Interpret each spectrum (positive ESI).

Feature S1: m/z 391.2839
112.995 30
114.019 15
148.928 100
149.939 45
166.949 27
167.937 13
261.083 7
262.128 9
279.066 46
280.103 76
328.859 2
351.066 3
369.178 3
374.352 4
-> Best ion formula, uncertain: C24H39O4+. This scan alone may not settle the call. Some main peaks are unassigned, so the spectrum may be mixed. Retention time: 12.5 min.

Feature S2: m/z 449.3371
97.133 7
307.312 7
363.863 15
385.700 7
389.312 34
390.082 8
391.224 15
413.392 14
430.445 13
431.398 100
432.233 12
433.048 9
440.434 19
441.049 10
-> Best ion formula, uncertain: C26H45N2O4+. This scan alone may not settle the call. Some main peaks are unassigned, so the spectrum may be mixed. Retention time: 12.5 min.

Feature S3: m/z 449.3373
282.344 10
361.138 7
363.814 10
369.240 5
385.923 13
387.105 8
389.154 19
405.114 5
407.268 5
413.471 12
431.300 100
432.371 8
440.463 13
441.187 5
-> Best ion formula, uncertain: C26H45N2O4+. This scan alone may not settle the call. Retention time: 12.7 min.

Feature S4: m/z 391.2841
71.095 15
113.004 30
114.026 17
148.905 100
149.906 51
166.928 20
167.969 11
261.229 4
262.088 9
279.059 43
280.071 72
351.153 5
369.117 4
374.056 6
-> Best ion formula, uncertain: C24H39O4+. This scan alone may not settle the call. Some main peaks are unassigned, so the spectrum may be mixed. Retention time: 12.7 min.

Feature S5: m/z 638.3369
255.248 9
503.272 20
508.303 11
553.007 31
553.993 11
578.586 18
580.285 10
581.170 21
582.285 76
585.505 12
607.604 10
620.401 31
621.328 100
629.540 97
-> Best ion formula, uncertain: C33H54NO7P2+. Another ion of the same compound would help confirm this. Retention time: 12.7 min.

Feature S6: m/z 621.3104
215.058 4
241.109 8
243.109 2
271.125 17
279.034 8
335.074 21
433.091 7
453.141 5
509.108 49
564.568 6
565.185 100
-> Composition C33H51O7P2+; not identified further. This scan alone may not settle the call. Some main peaks are unassigned, so the spectrum may be mixed. Retention time: 12.8 min.

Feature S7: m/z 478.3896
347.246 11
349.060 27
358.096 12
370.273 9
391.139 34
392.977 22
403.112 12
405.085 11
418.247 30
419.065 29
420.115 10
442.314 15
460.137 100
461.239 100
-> Best ion formula, uncertain: C29H52NO4+. This scan alone may not settle the call. Some main peaks are unassigned, so the spectrum may be mixed. Retention time: 12.9 min.

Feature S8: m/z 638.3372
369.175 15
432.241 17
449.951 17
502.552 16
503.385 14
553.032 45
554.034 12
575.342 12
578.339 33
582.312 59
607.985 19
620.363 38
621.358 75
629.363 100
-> Best ion formula, uncertain: C33H54NO7P2+. Another ion of the same compound would help confirm this. Some main peaks are unassigned, so the spectrum may be mixed. Retention time: 13.0 min.

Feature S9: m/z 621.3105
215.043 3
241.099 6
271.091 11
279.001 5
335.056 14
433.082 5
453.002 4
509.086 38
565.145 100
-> Composition C33H51O7P2+; not identified further. This scan alone may not settle the call. Some main peaks are unassigned, so the spectrum may be mixed. Retention time: 13.0 min.

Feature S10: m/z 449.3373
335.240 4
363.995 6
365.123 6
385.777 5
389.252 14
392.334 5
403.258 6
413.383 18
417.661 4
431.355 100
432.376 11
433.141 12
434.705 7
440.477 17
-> Best ion formula, uncertain: C26H45N2O4+. This scan alone may not settle the call. Some main peaks are unassigned, so the spectrum may be mixed. Retention time: 13.0 min.

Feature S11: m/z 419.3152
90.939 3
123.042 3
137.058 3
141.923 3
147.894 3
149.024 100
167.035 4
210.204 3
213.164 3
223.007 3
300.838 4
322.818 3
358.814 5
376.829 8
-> C26H43O4+; most likely C26H42O4 as [M+H]+. No structure assigned. Class: Benzene and substituted derivatives. Retention time: 13.2 min.
Possible structures for C26H42O4 [M+H]+ (probability): Diisononyl phthalate, CC(C)CCCCCCOC(=O)c1ccccc1C(=O)OCCCCCCC(C)C: 13%; Octyl decyl phthalate, CCCCCCCCCCOC(=O)c1ccccc1C(=O)OCCCCCCCC: 6%; Dinonyl phthalate, CCCCCCCCCOC(=O)c1ccccc1C(=O)OCCCCCCCCC: 6%; bis(2-ethylheptyl) benzene-1,2-dicarboxylate, CCCCCC(CC)COC(=O)c1ccccc1C(=O)OCC(CC)CCCCC: 3%; something else: 72%
Annotated peaks: 149.024 C8H5O3+

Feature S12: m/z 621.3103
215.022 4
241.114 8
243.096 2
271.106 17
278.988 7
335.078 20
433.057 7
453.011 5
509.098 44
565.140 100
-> Composition C33H51O7P2+; not identified further. This scan alone may not settle the call. Some main peaks are unassigned, so the spectrum may be mixed. Retention time: 13.3 min.

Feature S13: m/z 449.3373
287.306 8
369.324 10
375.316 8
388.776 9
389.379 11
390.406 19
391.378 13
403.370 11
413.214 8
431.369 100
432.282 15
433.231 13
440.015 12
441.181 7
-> Best ion formula, uncertain: C26H45N2O4+. This scan alone may not settle the call. Some main peaks are unassigned, so the spectrum may be mixed. Retention time: 13.3 min.

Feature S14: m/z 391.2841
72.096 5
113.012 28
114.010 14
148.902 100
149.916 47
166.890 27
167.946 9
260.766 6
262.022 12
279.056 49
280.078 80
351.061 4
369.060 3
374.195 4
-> Best ion formula, uncertain: C24H39O4+. This scan alone may not settle the call. Some main peaks are unassigned, so the spectrum may be mixed. Retention time: 13.3 min.

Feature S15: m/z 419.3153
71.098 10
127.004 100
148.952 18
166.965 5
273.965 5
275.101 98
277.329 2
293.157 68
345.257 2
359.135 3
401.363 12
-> Best ion formula, uncertain: C26H43O4+. Some main peaks are unassigned, so the spectrum may be mixed. Retention time: 13.4 min.

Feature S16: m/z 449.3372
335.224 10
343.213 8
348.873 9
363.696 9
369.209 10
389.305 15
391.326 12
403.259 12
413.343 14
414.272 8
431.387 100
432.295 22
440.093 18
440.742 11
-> Best ion formula, uncertain: C26H45N2O4+. This scan alone may not settle the call. Some main peaks are unassigned, so the spectrum may be mixed. Retention time: 13.5 min.

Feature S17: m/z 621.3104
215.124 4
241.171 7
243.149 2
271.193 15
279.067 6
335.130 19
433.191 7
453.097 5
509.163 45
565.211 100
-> Composition C33H51O7P2+; not identified further. This scan alone may not settle the call. Some main peaks are unassigned, so the spectrum may be mixed. Retention time: 13.5 min.

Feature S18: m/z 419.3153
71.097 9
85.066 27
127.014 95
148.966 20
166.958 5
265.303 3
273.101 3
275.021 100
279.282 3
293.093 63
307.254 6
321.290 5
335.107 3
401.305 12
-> Composition C26H43O4+; not identified further. This scan alone may not settle the call. Some main peaks are unassigned, so the spectrum may be mixed. Retention time: 13.6 min.

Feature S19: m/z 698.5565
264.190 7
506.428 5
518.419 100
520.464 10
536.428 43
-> Composition C40H76NO8+; not identified further. Class: Sphingolipids. This scan alone may not settle the call. Retention time: 13.7 min.
Annotated peaks: 520.464 C37H60O+•

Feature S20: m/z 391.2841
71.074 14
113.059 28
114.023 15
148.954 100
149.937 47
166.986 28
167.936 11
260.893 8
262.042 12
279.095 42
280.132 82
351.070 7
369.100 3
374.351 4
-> Best ion formula, uncertain: C24H39O4+. Some main peaks are unassigned, so the spectrum may be mixed. Retention time: 13.7 min.

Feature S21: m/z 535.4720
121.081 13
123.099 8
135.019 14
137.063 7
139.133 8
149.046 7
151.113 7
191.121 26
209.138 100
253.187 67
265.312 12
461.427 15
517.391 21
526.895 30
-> Best ion formula, uncertain: C34H63O4+. This scan alone may not settle the call. Some main peaks are unassigned, so the spectrum may be mixed. Retention time: 13.7 min.

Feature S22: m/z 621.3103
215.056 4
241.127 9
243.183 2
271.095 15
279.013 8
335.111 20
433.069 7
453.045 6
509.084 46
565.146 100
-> Composition C33H51O7P2+; not identified further. This scan alone may not settle the call. Some main peaks are unassigned, so the spectrum may be mixed. Retention time: 13.8 min.

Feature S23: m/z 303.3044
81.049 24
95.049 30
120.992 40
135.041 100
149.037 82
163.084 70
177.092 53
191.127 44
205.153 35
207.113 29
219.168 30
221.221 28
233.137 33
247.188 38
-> Composition C22H39+; not identified further. This scan alone may not settle the call. Some main peaks are unassigned, so the spectrum may be mixed. Retention time: 14.0 min.

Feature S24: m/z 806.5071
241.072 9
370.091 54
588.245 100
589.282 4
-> Best ion formula, uncertain: C48H69N3NaO6+. This scan alone may not settle the call. Some main peaks are unassigned, so the spectrum may be mixed. Retention time: 14.2 min.

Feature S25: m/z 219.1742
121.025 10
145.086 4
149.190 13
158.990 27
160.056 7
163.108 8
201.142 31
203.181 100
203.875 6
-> C15H23O+; most likely C15H22O as [M+H]+. No structure assigned. Retention time: 14.2 min.

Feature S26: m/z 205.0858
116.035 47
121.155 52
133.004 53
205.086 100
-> Best ion formula, uncertain: C12H13O3+. Retention time: 14.2 min.

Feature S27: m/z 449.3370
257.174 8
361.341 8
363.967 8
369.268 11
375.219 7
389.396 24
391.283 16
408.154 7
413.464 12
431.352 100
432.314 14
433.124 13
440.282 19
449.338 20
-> Best ion formula, uncertain: C26H45N2O4+. This scan alone may not settle the call. Some main peaks are unassigned, so the spectrum may be mixed. Retention time: 14.3 min.

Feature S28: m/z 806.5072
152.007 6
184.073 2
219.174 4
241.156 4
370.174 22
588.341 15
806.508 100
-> Tentatively CC(C)Cc1cc(Cn2c(=O)n(Cc3cc(CC(C)C)c(O)c(C(C)(C)C)c3)c(=O)n(Cc3cc(CC(C)C)c(O)c(C(C)(C)C)c3)c2=O)cc(C(C)(C)C)c1O or a related isomer (C48H69N3O6, [M+Na]+). Class: Benzene and substituted derivatives. Retention time: 14.3 min.
Possible structures for C48H69N3O6 [M+Na]+ (probability): Irganox 3114, CC(C)(C)c1cc(Cn2c(=O)n(Cc3cc(C(C)(C)C)c(O)c(C(C)(C)C)c3)c(=O)n(Cc3cc(C(C)(C)C)c(O)c(C(C)(C)C)c3)c2=O)cc(C(C)(C)C)c1O: 30%; CC(C)Cc1cc(Cn2c(=O)n(Cc3cc(CC(C)C)c(O)c(C(C)(C)C)c3)c(=O)n(Cc3cc(CC(C)C)c(O)c(C(C)(C)C)c3)c2=O)cc(C(C)(C)C)c1O: 3%; something else: 67%
Annotated peaks: 152.007 C3H3N3NaO3+; 184.073 C10H11NNaO+; 219.174 C15H23O+; 241.156 C15H22NaO+; 370.174 C18H25N3NaO4+; 588.341 C33H47N3NaO5+; 806.508 C48H69N3NaO6+ precursor

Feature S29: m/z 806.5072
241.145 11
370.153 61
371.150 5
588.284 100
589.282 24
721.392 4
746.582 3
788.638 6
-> C48H69N3NaO6+; most likely C48H69N3O6 as [M+Na]+. No structure assigned. Class: Benzene and substituted derivatives. This scan alone may not settle the call. Retention time: 14.4 min.
Possible structures for C48H69N3O6 [M+Na]+ (probability): Irganox 3114, CC(C)(C)c1cc(Cn2c(=O)n(Cc3cc(C(C)(C)C)c(O)c(C(C)(C)C)c3)c(=O)n(Cc3cc(C(C)(C)C)c(O)c(C(C)(C)C)c3)c2=O)cc(C(C)(C)C)c1O: 30%; something else: 70%
Annotated peaks: 370.153 C21H21N3NaO2+; 371.150 C21H23O6+

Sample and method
Source: Homo sapiens
Acquired on: LTQ Velos ETD
Material: blood plasma
Clinical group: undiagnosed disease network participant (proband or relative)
Method: LC-MS/MS lipidomics positive mode
Study: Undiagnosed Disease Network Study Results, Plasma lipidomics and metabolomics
